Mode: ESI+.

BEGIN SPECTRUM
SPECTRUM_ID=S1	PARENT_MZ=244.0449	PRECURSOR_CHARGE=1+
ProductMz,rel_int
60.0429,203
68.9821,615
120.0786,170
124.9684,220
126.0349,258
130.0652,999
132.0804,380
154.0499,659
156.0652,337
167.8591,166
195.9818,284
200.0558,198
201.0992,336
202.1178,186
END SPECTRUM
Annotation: Precursor loses CO2 to 200.0558.

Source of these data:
Organism: Homo sapiens
MS platform: 6545 Q-TOF LC/MS
Project: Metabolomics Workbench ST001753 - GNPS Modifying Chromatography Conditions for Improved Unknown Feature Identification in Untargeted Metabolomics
